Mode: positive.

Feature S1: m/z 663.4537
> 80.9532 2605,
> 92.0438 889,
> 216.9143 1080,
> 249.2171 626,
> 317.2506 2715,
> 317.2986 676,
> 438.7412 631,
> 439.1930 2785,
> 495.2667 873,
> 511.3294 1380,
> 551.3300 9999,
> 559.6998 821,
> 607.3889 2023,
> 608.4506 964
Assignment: [M+H]+ of C42H63O4P; a weak lead is Tris(2,4-di-tert-butylphenyl)phosphate, CC(C)(C)c1ccc(OP(=O)(Oc2ccc(C(C)(C)C)cc2C(C)(C)C)Oc2ccc(C(C)(C)C)cc2C(C)(C)C)c(C(C)(C)C)c1 or something close to it. (p = 0.58). Elutes at 11.7 min.
Possible structures for C42H63O4P [M+H]+ (probability): 0.07 Tris(2,4-di-tert-butylphenyl)phosphate, CC(C)(C)c1ccc(OP(=O)(Oc2ccc(C(C)(C)C)cc2C(C)(C)C)Oc2ccc(C(C)(C)C)cc2C(C)(C)C)c(C(C)(C)C)c1 | 0.04 tris(2,5-ditert-butylphenyl) phosphate, CC(C)(C)c1ccc(C(C)(C)C)c(OP(=O)(Oc2cc(C(C)(C)C)ccc2C(C)(C)C)Oc2cc(C(C)(C)C)ccc2C(C)(C)C)c1 | 0.89 other
Assigned peaks: 495.2667 C30H40O4P+ | 551.3300 C34H48O4P+ | 607.3889 C38H56O4P+ (loss of C4H8)

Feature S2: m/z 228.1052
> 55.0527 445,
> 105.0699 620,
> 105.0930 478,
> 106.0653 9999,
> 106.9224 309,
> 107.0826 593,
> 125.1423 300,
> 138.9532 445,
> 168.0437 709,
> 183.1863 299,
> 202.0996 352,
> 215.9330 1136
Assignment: Ion C11H18NO2S+, likely [M+H]+ of C11H17NO2S; structure open. (p = 0.80). Elutes at 11.1 min.
Assigned peaks: 105.0699 C8H9+ | 106.0653 C7H8N+

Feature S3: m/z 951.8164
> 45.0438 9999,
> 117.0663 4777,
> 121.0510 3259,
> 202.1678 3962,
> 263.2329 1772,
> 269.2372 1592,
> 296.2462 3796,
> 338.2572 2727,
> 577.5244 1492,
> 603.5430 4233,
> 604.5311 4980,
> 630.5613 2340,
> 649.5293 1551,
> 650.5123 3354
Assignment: Ion formula probably C61H108NO6+. The selected precursor is its M+1 isotope peak. Elutes at 10.4 min.

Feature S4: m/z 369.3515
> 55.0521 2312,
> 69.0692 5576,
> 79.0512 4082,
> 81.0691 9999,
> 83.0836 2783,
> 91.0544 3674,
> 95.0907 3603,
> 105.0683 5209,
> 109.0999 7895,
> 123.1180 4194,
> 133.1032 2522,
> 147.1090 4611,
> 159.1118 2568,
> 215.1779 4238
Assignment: Ion formula probably C27H45+. Some main peaks are unassigned, so the spectrum may be mixed. Elutes at 11.8 min.

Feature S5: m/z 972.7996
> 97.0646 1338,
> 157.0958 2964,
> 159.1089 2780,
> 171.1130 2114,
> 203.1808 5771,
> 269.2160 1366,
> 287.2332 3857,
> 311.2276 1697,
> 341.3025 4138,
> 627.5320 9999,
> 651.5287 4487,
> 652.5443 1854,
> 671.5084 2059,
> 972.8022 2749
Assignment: The ion is C63H106NO6+. Elutes at 10.1 min.

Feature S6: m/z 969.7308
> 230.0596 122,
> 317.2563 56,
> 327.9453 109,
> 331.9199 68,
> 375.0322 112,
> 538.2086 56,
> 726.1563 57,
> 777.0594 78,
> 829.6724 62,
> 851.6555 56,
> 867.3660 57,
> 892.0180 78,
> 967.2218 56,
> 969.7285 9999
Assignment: The ion is C61H102KO6+. This ion alone may not settle the call. Elutes at 10.2 min.

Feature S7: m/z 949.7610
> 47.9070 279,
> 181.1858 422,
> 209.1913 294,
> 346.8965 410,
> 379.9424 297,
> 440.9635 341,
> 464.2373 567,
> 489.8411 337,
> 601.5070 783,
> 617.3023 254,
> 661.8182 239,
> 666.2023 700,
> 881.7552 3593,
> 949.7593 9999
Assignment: Ion formula probably C59H106KO6+. Elutes at 10.9 min.
Assigned peaks: 881.7552 C57H101O6+ (loss of C2H5K) | 949.7593 C59H106KO6+ (precursor)

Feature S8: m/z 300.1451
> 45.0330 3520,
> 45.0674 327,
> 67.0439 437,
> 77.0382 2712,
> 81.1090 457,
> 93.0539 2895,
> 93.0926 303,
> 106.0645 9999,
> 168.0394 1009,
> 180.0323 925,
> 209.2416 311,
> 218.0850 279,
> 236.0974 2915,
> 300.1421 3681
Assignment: Fragments with one fitting formula: 106.0645 C7H8N+, 93.0539 C3H9O3+, 77.0382 C6H5+, 45.0330 C2H5O+. Tentative formulas, best first: C14H22NO6+ (score 0.22, explains 46%). Elutes at 11.1 min.

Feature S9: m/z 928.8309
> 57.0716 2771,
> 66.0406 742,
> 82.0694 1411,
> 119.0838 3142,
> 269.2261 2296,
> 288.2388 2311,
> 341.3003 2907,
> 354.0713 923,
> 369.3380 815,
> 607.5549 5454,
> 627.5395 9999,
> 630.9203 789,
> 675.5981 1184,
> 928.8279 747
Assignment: The ion is C59H110NO6+. Elutes at 11.1 min.

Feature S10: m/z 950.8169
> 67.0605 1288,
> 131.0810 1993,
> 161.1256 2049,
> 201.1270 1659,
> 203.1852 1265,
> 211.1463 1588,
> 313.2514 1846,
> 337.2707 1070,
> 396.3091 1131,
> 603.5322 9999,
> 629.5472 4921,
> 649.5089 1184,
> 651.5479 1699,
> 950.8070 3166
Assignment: Ion C61H108NO6+, likely [M+NH4]+ of C61H104O6; structure open. Class: Glycerolipids. (p = 0.95). Elutes at 10.5 min.
Assigned peaks: 201.1270 C14H17O+ | 313.2514 C22H33O+ | 396.3091 C23H42NO4+ | 603.5322 C39H71O4+ | 629.5472 C41H73O4+ | 649.5089 C42H67NO4+• | 950.8070 C61H108NO6+ (precursor)

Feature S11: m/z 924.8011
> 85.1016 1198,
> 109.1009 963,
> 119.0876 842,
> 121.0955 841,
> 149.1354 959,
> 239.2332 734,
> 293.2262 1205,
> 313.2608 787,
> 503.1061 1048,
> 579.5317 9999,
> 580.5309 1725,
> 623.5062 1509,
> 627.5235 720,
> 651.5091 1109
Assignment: Ion formula probably C59H106NO6+. Elutes at 10.6 min.
Assigned peaks: 85.1016 C6H13+ | 109.1009 C8H13+ | 293.2262 C22H29+ | 579.5317 C37H71O4+ | 580.5309 C36H70NO4+

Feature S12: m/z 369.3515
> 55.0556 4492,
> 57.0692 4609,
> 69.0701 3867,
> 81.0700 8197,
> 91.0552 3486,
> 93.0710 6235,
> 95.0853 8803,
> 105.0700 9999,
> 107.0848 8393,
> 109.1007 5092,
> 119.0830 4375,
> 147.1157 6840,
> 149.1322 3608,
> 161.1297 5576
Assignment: The ion is C27H45+. Class: Steroids and steroid derivatives. A better scan would help confirm this. (p = 0.98). Elutes at 10.3 min.
Possible structures (probability): 0.16 Cholestan-3-One, CC(C)CCCC(C)C1CCC2C3CCC4CC(=O)CCC4(C)C3CCC12C as [M+H-H2O]+ | 0.06 5-beta-cholestan-3-beta,6-beta-diol, CC(C)CCCC(C)C1CCC2C3CC(O)C4CC(O)CCC4(C)C3CCC12C as [M+H-2H2O]+ | 0.06 5beta-cholestane-3alpha,7alpha-diol, CC(C)CCCC(C)C1CCC2C3C(O)CC4CC(O)CCC4(C)C3CCC12C as [M+H-2H2O]+ | 0.05 5alpha-Hydroxycholesterol, CC(C)CCCC(C)C1CCC2C3CCC4(O)CC(O)CCC4(C)C3CCC12C as [M+H-2H2O]+ | 0.05 CC(C)CCCC(C)C1CCC2C3CCC4CC(O)CC(O)C4(C)C3CCC12C as [M+H-2H2O]+ | 0.62 other
Assigned peaks: 57.0692 C4H9+ | 69.0701 C5H9+ | 81.0700 C6H9+ | 95.0853 C7H11+ | 105.0700 C8H9+ | 107.0848 C8H11+ | 109.1007 C8H13+ | 149.1322 C11H17+

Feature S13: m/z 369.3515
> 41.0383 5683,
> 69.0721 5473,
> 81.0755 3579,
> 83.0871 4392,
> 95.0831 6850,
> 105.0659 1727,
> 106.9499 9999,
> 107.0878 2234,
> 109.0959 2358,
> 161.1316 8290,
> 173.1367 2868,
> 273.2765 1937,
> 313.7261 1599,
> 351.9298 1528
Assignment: Fragments with one fitting formula: 161.1316 C12H17+, 105.0659 C3H9N2O2+, 41.0383 C3H5+. Elutes at 11.3 min.

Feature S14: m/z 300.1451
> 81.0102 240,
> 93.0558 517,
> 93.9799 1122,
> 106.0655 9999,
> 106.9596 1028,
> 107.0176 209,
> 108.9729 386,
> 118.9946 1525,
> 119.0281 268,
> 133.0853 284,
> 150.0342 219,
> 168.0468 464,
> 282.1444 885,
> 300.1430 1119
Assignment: Fragments with one fitting formula: 106.0655 C7H8N+. Tentative formulas, best first: C14H22NO6+ (score 0.13, explains 33%). Elutes at 11.5 min.

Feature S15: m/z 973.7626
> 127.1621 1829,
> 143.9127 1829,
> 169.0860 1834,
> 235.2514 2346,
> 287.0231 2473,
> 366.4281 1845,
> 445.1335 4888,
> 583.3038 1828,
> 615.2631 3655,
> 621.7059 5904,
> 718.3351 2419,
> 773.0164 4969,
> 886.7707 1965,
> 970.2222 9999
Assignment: The ion is C61H106KO6+. This ion alone may not settle the call. Elutes at 11.0 min.

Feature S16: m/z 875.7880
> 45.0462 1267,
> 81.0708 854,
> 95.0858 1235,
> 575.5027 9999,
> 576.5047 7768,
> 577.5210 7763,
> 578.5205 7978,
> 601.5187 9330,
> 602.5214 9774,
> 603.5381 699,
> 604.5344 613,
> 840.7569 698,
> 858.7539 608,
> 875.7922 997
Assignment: Ion formula probably C55H104NO6+. Elutes at 10.4 min.

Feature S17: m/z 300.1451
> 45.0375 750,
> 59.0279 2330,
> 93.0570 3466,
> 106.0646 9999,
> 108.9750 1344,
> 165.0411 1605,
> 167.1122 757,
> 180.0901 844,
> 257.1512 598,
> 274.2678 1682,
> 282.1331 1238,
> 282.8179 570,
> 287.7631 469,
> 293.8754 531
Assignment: Tentative formulas, best first: C14H22NO6+ (score 0.51, explains 37%). The first would be C14H21NO6 as [M+H]+. Assuming C14H22NO6+: fragment formulas: 282.1331 C14H20NO5+, 106.0646 C7H8N+. Elutes at 11.8 min.

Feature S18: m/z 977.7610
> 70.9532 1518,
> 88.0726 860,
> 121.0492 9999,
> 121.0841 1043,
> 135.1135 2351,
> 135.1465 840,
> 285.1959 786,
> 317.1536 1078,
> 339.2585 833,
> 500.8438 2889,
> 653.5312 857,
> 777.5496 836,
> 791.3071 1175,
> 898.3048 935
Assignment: Ion formula probably C63H102NaO6+. Elutes at 10.1 min.
Assigned peaks: 121.0492 C4H9O4+ | 317.1536 C22H21O2+ | 653.5312 C46H69O2+

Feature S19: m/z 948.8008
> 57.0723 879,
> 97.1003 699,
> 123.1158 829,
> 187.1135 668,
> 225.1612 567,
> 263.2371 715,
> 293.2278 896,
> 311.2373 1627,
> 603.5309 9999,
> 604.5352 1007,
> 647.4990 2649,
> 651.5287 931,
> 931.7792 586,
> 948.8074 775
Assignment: The ion is C61H106NO6+. Elutes at 10.2 min.

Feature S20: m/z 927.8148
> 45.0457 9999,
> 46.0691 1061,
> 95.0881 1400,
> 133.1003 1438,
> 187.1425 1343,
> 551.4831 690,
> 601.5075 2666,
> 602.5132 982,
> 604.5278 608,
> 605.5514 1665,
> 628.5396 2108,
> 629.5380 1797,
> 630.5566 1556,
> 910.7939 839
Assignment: Ion formula probably C59H108NO6+. The selected precursor is its M+1 isotope peak. Elutes at 10.5 min.

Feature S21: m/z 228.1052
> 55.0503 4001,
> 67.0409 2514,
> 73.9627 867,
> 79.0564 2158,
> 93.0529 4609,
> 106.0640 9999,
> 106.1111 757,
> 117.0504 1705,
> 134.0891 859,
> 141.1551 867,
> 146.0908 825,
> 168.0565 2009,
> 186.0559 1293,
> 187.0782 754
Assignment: Ion formula probably C11H18NO2S+. A better scan would help confirm this. Some main peaks are unassigned, so the spectrum may be mixed. Elutes at 11.3 min.

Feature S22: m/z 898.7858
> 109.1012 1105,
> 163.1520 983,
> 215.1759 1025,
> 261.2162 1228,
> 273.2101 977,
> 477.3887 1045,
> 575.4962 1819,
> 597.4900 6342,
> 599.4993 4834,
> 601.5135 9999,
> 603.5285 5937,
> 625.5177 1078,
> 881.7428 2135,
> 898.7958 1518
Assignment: The ion is C57H104NO6+. Elutes at 10.2 min.

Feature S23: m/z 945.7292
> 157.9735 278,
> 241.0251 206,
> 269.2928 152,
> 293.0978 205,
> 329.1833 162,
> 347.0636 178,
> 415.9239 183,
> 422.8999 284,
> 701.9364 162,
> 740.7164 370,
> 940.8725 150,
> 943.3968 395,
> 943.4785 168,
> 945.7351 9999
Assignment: The ion is C59H102KO6+. This ion alone may not settle the call. Elutes at 10.6 min.

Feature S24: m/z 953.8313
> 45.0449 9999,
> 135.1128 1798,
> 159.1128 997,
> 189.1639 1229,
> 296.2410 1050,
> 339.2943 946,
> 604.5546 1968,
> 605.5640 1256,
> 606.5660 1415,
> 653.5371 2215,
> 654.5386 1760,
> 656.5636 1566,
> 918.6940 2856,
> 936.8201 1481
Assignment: Ion formula probably C61H110NO6+. The selected precursor is its M+1 isotope peak. Elutes at 10.8 min.

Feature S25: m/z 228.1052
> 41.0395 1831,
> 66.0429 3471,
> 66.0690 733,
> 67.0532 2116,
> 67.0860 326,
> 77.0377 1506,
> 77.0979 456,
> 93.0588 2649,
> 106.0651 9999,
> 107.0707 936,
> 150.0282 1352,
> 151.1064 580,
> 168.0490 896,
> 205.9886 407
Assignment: Ion formula probably C11H18NO2S+. (p = 0.77). Elutes at 11.6 min.
Assigned peaks: 41.0395 C3H5+ | 67.0532 C5H7+ | 77.0377 C6H5+ | 106.0651 C7H8N+

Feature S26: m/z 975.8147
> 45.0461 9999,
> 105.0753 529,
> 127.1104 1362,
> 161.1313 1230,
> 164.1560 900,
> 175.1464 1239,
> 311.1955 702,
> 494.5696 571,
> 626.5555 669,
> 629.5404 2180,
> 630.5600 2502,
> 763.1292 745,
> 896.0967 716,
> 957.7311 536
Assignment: Ion formula probably C63H108NO6+. The selected precursor is its M+1 isotope peak. Elutes at 10.2 min.

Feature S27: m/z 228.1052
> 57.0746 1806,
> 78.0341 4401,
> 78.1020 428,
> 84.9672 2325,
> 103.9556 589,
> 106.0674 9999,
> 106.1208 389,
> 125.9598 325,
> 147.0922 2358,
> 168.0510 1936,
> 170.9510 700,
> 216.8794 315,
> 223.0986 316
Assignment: Ion formula probably C11H18NO2S+. A better scan would help confirm this. (p = 0.75). Elutes at 11.4 min.
Assigned peaks: 78.0341 C5H4N+ | 106.0674 C4H12NS+

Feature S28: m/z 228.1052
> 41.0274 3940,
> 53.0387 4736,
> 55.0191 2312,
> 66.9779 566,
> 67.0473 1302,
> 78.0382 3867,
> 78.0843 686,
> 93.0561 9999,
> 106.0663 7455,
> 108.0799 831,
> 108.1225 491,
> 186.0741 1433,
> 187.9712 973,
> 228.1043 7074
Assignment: Ion formula probably C11H18NO2S+. A better scan would help confirm this. Elutes at 11.8 min.

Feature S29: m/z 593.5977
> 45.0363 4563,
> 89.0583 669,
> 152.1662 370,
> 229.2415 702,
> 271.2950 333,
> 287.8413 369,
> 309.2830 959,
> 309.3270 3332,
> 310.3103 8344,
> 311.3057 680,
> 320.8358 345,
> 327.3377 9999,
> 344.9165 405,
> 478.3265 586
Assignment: Ion C38H77N2O2+, likely [M+H]+ of C38H76N2O2; structure open. A better scan would help confirm this. (p = 0.74). Elutes at 11.7 min.
Possible structures for C38H76N2O2 [M+H]+ (probability): 0.31 CCCCCCCCCCCCCCCCCC(=O)NCCNC(=O)CCCCCCCCCCCCCCCCC | 0.06 CC(C)CCCCCCCCCCCCCCC(=O)NCCNC(=O)CCCCCCCCCCCCCCC(C)C | 0.63 other
Assigned peaks: 309.3270 C20H41N2+ | 310.3103 C20H40NO+ | 311.3057 C19H39N2O+ | 327.3377 C20H43N2O+

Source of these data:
Organism: Mus musculus
Preparation in this study: Plasma lipidomics by CSH column LC-QTOF (Agilent 6530B), positive mode, MS/MS of pooled samples.
Method: CSH lipidomics, positive mode, MS/MS, Agilent 6530B QTOF
Health: diabetic
Material: plasma
Strain: NOD
Dataset: Metabolomics Workbench ST000075 - GNPS - Combined Metabolomics and Lipidomics of Type 1 Diabetes (QTOF)
